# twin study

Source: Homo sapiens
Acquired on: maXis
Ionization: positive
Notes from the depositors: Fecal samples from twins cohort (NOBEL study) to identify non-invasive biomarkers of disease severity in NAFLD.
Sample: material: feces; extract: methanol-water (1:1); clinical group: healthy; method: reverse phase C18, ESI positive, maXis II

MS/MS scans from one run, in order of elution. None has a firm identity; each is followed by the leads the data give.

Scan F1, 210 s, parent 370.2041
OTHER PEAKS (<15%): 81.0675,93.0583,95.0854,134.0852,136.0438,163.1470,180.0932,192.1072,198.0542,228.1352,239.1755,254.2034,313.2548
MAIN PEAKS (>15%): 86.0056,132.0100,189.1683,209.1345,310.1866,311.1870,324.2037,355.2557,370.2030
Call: Best ion formula, uncertain: C19H32NO4S+.

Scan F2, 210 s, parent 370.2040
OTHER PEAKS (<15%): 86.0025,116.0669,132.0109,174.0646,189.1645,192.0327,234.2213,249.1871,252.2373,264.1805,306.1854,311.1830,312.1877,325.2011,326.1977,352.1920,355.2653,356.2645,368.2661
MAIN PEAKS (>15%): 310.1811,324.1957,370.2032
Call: Best ion formula, uncertain: C19H32NO4S+. This scan alone may not settle the call. Estimated probability 0.78.
Annotated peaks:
370.2032 precursor
352.1920 C19H30NO3S+ (loss of H2O)
310.1811 C17H28NO2S+ (loss of C2H4O2)
249.1871 C13H29O2S+ (loss of C6H3NO2)
234.2213 C16H28N+ (loss of C3H4O4S)
192.0327 C6H10NO4S+ (loss of C13H22)
132.0109 C4H6NO2S+

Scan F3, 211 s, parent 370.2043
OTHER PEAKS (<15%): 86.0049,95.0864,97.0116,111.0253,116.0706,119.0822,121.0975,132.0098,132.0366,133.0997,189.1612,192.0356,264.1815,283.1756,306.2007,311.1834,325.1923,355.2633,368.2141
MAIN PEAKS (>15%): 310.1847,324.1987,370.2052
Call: Best ion formula, uncertain: C19H32NO4S+. This scan alone may not settle the call.

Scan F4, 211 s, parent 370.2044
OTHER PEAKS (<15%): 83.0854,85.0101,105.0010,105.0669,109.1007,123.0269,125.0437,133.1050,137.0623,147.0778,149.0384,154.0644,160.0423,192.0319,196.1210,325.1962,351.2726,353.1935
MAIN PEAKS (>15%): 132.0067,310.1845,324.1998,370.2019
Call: Best ion formula, uncertain: C19H32NO4S+. Estimated probability 0.61.
Annotated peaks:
370.2019 precursor
324.1998 C18H30NO2S+ (loss of CH2O2)
192.0319 C6H10NO4S+ (loss of C13H22)
160.0423 C6H10NO2S+
154.0644 C11H8N+
137.0623 C5H13O2S+
133.1050 C7H17S+
123.0269 C7H7S+
109.1007 C8H13+
105.0010 C3H5O2S+
85.0101 C4H5S+
83.0854 C6H11+

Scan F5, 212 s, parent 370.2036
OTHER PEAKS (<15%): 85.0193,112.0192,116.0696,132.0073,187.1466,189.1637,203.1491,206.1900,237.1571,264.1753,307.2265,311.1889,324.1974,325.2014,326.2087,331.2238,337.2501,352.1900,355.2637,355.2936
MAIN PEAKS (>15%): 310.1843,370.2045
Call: Best ion formula, uncertain: C19H32NO4S+. Estimated probability 0.57.
Annotated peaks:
370.2045 precursor
324.1974 C18H30NO2S+ (loss of CH2O2)
310.1843 C17H28NO2S+ (loss of C2H4O2)
307.2265 C19H31O3+ (loss of HNOS)
264.1753 C19H22N+ (loss of H10O4S)
206.1900 C14H24N+ (loss of C5H8O4S)
189.1637 C14H21+ (loss of C5H11NO4S)
187.1466 C14H19+ (loss of C5H13NO4S)
116.0696 C5H10NO2+

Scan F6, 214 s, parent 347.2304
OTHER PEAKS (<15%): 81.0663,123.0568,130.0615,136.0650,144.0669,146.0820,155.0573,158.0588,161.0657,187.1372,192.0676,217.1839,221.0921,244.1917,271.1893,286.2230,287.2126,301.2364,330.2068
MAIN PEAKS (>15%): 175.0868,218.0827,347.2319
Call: Best ion formula, uncertain: C20H31N2O3+. This scan alone may not settle the call.

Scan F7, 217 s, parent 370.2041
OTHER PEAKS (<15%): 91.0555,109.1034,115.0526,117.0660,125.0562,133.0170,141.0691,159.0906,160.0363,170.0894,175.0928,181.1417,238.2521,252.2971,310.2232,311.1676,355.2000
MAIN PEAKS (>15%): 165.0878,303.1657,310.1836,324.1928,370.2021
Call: Best ion formula, uncertain: C19H32NO4S+. This scan alone may not settle the call.

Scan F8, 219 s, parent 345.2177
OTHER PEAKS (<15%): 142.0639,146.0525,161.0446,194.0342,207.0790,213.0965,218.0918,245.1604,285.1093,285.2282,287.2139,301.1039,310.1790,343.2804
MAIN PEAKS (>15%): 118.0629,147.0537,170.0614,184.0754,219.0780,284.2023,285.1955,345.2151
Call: Mass differences fit H2O + NH3 to 310.1790, C2H4O2 to 285.1955. Low-mass fragments fit 142.0639 C10H8N+. Formula: undetermined. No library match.

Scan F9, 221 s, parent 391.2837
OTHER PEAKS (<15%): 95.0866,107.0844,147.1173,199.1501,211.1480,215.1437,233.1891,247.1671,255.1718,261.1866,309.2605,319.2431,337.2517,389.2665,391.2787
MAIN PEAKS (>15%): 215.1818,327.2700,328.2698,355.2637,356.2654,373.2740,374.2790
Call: Tentatively 12-Ketolithocholic acid, CC(CCC(=O)O)C1CCC2C3CCC4CC(O)CCC4(C)C3CC(=O)C12C (C24H38O4, [M+H]+).

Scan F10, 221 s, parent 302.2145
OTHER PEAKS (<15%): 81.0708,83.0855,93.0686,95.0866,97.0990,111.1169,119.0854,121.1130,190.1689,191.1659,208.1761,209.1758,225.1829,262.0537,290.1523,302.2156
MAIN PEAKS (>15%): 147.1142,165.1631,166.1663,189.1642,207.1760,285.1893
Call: Low-mass fragments fit 165.1631 C12H21+, 111.1169 C8H15+, 83.0855 C6H11+. Formula: undetermined. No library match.

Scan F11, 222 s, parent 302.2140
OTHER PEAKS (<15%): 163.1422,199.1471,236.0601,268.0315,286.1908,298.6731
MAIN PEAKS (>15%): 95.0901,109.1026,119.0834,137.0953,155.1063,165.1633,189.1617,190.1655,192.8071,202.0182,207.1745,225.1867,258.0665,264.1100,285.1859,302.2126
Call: Ion formula C16H32NO2S+; adduct and structure open. This scan alone may not settle the call. Much of the strong signal is not assigned to this ion.

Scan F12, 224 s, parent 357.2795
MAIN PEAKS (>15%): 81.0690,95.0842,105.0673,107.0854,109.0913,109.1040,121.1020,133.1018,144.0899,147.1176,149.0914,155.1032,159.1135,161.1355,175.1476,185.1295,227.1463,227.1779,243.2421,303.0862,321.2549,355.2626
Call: Low-mass fragments fit 149.0914 C5H13N2O3+, 107.0854 C8H11+, 81.0690 C6H9+. Formula: undetermined. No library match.

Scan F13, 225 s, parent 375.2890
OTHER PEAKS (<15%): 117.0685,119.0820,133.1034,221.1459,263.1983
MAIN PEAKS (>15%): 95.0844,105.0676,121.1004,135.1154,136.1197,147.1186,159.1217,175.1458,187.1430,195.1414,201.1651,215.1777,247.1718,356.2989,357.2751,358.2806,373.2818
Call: Ion formula C24H39O3+; adduct and structure open. Much of the strong signal is not assigned to this ion.

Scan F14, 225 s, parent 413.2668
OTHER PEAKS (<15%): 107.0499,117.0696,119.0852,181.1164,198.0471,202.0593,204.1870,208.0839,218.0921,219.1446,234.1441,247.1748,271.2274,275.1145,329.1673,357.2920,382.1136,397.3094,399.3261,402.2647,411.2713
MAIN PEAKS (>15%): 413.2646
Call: Best ion formula, uncertain: C24H38NaO4+. This scan alone may not settle the call.

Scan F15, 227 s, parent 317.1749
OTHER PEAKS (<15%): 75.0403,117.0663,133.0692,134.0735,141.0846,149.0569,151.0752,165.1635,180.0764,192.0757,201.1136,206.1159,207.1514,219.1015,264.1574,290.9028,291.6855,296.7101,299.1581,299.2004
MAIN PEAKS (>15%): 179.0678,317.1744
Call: Ion formula C19H25O4+; adduct and structure open. This scan alone may not settle the call.
